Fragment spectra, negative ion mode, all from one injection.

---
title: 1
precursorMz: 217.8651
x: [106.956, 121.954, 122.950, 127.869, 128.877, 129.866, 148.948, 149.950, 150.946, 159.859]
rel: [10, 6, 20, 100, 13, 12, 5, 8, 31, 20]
Likely inorganic or metal-containing ion. Observed at 0.4 min. Energy setting: 40.

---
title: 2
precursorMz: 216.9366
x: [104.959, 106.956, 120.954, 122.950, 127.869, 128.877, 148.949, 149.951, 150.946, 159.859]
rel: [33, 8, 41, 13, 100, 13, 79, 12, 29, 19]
Likely inorganic or metal-containing ion. Observed at 0.4 min. Energy setting: 40.

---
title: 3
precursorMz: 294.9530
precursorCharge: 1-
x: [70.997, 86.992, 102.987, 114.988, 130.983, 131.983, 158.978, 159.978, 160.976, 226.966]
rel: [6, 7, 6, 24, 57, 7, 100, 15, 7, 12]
Likely inorganic or metal-containing ion. Observed at 0.4 min. Energy setting: 40.

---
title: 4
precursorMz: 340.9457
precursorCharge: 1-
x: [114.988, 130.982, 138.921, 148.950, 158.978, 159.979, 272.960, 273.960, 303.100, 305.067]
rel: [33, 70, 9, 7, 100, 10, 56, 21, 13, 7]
Likely inorganic or metal-containing ion. Observed at 0.4 min. Energy setting: 40.

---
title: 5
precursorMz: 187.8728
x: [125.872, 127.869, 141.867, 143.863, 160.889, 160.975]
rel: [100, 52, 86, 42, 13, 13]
Likely inorganic or metal-containing ion. Observed at 0.4 min. Energy setting: 40.

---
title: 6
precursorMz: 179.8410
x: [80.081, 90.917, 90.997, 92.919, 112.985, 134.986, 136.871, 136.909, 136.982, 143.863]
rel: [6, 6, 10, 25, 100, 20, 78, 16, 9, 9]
Likely inorganic or metal-containing ion. Observed at 0.4 min. Energy setting: 40.

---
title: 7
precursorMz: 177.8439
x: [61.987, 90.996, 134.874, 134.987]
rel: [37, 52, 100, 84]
Likely inorganic or metal-containing ion. Observed at 0.4 min. Energy setting: 40.

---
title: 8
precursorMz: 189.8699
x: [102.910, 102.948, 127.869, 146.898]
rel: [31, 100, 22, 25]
Likely inorganic or metal-containing ion. Observed at 0.4 min. Energy setting: 40.

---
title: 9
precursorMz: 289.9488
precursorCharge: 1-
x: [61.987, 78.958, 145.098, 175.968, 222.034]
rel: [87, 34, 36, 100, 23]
Likely inorganic or metal-containing ion. Observed at 0.4 min. Energy setting: 40.

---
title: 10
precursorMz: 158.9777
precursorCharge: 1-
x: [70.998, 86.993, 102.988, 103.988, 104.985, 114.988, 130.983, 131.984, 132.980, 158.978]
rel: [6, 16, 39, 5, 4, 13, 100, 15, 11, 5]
Mass differences fit CO to 130.983, CO2 to 114.988. Observed at 0.4 min. Energy setting: 40.

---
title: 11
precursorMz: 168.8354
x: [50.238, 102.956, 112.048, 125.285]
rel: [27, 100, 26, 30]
Likely inorganic or metal-containing ion. This scan alone may not settle the call. Observed at 0.4 min. Energy setting: 40.

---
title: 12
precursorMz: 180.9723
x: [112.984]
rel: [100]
Likely inorganic or metal-containing ion. Observed at 0.4 min. Energy setting: 40.

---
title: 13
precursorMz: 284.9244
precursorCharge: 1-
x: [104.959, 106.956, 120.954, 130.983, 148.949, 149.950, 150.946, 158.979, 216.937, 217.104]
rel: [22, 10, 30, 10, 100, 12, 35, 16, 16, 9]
Likely inorganic or metal-containing ion. Observed at 0.4 min. Energy setting: 40.

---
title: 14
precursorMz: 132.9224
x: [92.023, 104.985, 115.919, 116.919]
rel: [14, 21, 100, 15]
Likely inorganic or metal-containing ion. Observed at 0.4 min. Energy setting: 40.

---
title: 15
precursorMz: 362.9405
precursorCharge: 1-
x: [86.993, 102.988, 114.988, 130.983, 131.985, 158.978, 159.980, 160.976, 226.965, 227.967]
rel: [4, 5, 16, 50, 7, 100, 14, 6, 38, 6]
Likely inorganic or metal-containing ion. Observed at 0.4 min. Energy setting: 40.

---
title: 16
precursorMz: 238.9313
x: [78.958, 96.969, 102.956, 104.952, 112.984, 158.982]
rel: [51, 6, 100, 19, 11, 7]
Likely inorganic or metal-containing ion. Observed at 0.4 min. Energy setting: 40.

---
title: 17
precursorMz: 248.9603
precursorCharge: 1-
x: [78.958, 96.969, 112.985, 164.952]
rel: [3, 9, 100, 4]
Likely inorganic or metal-containing ion. Observed at 0.4 min. Energy setting: 40.

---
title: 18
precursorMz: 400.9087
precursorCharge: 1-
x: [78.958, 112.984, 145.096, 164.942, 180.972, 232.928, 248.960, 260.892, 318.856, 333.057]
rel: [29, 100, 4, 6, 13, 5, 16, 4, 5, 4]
Likely inorganic or metal-containing ion. Observed at 0.4 min. Energy setting: 40.

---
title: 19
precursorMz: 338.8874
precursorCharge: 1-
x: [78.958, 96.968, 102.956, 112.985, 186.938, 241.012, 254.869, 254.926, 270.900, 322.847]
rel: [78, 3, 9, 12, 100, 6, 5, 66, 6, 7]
Likely inorganic or metal-containing ion. Observed at 0.4 min. Energy setting: 40.

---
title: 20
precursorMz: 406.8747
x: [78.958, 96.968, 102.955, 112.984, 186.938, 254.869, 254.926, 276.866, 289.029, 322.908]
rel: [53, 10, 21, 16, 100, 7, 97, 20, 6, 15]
Likely inorganic or metal-containing ion. Observed at 0.4 min. Energy setting: 40.

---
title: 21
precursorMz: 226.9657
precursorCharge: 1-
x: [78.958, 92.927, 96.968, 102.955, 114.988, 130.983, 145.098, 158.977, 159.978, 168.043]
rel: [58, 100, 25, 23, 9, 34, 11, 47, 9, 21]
Likely inorganic or metal-containing ion. Observed at 0.4 min. Energy setting: 40.

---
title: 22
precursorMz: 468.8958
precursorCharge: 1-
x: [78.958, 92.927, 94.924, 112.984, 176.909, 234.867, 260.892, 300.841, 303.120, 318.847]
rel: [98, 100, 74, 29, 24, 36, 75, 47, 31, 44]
Likely inorganic or metal-containing ion. Observed at 0.4 min. Energy setting: 40.

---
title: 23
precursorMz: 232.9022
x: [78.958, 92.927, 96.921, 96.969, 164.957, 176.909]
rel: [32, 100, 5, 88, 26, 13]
Likely inorganic or metal-containing ion. The spectrum may be mixed. Observed at 0.4 min. Energy setting: 40.

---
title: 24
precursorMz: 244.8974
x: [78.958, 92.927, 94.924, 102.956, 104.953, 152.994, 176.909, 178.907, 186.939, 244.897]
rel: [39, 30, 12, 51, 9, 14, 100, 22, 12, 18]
Likely inorganic or metal-containing ion. Observed at 0.4 min. Energy setting: 40.

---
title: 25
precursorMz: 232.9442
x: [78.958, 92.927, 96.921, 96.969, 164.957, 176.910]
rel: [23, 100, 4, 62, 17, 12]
Likely inorganic or metal-containing ion. Observed at 0.4 min. Energy setting: 40.

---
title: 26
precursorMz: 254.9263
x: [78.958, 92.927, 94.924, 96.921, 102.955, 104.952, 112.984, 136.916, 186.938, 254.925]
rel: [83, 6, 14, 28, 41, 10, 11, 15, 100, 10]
Likely inorganic or metal-containing ion. Observed at 0.4 min. Energy setting: 40.

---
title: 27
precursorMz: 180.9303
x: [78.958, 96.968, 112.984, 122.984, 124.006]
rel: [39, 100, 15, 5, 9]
Likely inorganic or metal-containing ion. Observed at 0.4 min. Energy setting: 40.

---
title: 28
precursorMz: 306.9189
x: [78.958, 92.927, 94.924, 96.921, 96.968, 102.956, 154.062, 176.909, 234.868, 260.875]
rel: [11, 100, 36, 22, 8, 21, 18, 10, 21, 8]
Likely inorganic or metal-containing ion. The spectrum may be mixed. Observed at 0.4 min. Energy setting: 40.

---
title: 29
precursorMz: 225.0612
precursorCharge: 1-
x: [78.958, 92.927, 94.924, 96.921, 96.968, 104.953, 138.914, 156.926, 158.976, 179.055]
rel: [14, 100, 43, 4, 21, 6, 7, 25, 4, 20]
Composition C7H13O8-; not identified further. Much of the strong signal is not assigned to this ion. Observed at 0.5 min. Energy setting: 40.

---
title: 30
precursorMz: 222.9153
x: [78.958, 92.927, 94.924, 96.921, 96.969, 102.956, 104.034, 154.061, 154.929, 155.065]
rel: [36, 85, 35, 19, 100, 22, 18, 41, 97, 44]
Likely inorganic or metal-containing ion. Observed at 0.5 min. Energy setting: 40.

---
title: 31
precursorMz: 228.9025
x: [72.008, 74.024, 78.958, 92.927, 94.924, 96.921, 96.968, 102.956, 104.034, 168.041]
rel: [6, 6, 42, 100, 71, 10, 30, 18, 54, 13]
Likely inorganic or metal-containing ion. Observed at 0.5 min. Energy setting: 40.

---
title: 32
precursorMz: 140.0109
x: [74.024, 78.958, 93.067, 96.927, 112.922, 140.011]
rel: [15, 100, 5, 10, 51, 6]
Likely formula C2H8NO4P ([M-H]-, ion C2H7NO4P-). Likely class: Organic phosphoric acids and derivatives. Observed at 0.5 min. Energy setting: 40.
Chance of each structure for C2H8NO4P [M-H]-: Ethanolamine phosphate, NCCOP(=O)(O)O (31%) | [methoxy(methyl)amino]phosphonic acid, CON(C)P(=O)(O)O (5%) | none of these (64%)

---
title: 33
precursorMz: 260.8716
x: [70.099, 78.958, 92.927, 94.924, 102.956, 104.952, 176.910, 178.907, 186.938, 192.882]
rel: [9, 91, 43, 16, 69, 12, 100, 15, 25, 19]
Likely inorganic or metal-containing ion. Observed at 0.5 min. Energy setting: 40.

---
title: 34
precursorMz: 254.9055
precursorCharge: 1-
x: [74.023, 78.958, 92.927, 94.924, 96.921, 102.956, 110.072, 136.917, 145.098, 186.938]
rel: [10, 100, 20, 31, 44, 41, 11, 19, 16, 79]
Likely inorganic or metal-containing ion. The spectrum may be mixed. Observed at 0.5 min. Energy setting: 40.

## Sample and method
Species: Homo sapiens
Instrument: Thermo Q Exactive HF-X Orbitrap
Study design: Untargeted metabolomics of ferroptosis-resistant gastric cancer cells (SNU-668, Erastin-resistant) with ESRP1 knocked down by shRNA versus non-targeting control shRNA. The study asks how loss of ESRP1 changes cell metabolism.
Sample metadata: material: gastric cancer cells; method: negative ion mode; genotype: non-targeting control shRNA; strain: SNU-668 Erastin-resistant; treatment: Control
Dataset: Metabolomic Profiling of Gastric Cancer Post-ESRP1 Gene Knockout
